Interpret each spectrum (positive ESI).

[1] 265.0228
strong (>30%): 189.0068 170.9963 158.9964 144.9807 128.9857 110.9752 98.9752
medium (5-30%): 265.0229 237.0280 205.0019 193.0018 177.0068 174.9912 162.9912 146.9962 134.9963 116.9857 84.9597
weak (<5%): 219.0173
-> Reads as calcium adduct ion (CaC7H13O8+). tR 0.3 min.

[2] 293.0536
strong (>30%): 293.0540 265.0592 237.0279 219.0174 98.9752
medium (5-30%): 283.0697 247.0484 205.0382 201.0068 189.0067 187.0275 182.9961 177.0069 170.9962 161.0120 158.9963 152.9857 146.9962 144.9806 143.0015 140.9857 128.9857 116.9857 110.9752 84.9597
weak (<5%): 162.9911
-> Reads as calcium adduct ion (CaC9H17O8+). tR 0.4 min.

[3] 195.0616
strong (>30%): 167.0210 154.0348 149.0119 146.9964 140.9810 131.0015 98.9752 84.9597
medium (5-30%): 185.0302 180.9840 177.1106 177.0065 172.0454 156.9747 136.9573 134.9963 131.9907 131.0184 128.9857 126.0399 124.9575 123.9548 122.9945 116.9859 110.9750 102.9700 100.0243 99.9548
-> Best ion formula, uncertain: C6H15N2OS2+. This spectrum alone may not be enough to confirm it. Some main peaks are unassigned, so the spectrum may be mixed. tR 0.3 min.

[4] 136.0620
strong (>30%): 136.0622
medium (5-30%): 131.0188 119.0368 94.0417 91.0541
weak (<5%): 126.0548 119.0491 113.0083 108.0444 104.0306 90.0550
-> Composition C5H6N5+; not identified further. tR 0.4 min.

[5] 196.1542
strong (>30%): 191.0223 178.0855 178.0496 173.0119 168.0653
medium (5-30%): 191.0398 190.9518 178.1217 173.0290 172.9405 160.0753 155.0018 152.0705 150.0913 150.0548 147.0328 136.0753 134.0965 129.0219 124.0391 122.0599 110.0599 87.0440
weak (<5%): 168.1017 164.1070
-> Unknown. tR 0.4 min.

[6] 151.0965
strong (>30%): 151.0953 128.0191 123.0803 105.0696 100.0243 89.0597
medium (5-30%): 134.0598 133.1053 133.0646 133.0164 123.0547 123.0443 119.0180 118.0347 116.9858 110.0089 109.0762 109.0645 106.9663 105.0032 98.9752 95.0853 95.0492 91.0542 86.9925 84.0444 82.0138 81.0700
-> Composition C6H15O4+; not identified further. Some main peaks are unassigned, so the spectrum may be mixed. tR 0.4 min.

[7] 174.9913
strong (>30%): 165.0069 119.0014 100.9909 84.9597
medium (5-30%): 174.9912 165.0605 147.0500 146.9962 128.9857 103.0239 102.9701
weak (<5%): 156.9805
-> Reads as metal adduct ion. tR 0.4 min.

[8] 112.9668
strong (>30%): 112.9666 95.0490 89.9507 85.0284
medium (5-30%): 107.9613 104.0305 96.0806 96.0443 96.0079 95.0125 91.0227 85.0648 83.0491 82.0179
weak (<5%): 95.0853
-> No annotation. tR 0.5 min.

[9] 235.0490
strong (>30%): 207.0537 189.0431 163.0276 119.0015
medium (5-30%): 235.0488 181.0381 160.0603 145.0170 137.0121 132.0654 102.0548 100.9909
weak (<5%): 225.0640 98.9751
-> Reads as metal adduct ion. tR 0.5 min.

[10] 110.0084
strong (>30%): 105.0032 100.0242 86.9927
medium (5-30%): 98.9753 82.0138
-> Reads as magnesium adduct ion (MgC3H4NO2+). tR 0.3 min.

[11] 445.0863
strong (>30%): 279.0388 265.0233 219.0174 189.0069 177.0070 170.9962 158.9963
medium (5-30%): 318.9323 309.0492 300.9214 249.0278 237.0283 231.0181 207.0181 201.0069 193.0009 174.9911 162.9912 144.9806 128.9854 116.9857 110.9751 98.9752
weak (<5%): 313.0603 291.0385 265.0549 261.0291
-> Precursor loses C6H12O6 to 265.0233. Tentative formulas, best first: C11H27O14P2+ (score 0.20, explains 91%). tR 0.3 min.

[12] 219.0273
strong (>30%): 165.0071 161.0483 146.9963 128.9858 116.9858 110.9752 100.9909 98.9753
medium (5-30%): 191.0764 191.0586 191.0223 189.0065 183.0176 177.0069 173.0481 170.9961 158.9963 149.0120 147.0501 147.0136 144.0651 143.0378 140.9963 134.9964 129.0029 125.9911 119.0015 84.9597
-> Low-mass fragments fit 144.0651 C6H10NO3+. tR 0.3 min.

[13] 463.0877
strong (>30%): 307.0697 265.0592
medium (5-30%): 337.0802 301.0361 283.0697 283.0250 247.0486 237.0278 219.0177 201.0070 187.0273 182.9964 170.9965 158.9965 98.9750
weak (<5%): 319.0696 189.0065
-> Precursor loses C6H10O5 to 301.0361, C6H12O6 to 283.0250. tR 0.4 min.

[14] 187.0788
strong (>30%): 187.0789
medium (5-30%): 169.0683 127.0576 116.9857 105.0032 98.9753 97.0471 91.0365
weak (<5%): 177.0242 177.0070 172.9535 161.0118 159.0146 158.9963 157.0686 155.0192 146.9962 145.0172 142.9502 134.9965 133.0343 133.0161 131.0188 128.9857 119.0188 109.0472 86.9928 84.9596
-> Best ion formula, uncertain: C9H15O2S+. tR 0.4 min.

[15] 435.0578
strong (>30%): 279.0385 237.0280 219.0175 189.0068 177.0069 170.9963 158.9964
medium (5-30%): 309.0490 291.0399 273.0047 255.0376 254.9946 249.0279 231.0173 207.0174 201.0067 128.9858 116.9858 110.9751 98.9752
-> Reads as metal adduct ion. tR 0.3 min.

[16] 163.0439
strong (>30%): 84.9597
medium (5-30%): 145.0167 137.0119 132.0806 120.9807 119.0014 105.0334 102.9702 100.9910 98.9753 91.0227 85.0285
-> Low-mass fragments fit 85.0285 C4H5O2+. tR 0.4 min.

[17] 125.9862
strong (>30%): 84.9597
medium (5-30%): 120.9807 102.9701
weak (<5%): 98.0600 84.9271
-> Reads as calcium adduct ion (CaC3H4NO2+). tR 0.5 min.

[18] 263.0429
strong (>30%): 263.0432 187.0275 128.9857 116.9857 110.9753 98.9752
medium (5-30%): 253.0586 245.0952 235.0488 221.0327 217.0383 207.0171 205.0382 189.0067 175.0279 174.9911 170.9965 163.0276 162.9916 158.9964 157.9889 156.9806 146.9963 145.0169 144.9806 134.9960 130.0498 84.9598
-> Reads as calcium adduct ion (CaC8H15O7+). tR 0.4 min.

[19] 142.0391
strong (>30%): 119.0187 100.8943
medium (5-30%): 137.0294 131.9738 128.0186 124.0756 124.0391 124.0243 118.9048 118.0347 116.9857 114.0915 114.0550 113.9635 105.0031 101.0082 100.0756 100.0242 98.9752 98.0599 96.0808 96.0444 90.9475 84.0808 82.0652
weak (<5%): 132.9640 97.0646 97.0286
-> Low-mass fragments fit 96.0444 C5H6NO+. tR 0.4 min.

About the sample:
Organism listed for the study: Homo sapiens
Mass spectrometer: Q Exactive
Material: surface swab
Extract: ethanol
Setting: house
Data set: Homechem LCMS data
Keywords: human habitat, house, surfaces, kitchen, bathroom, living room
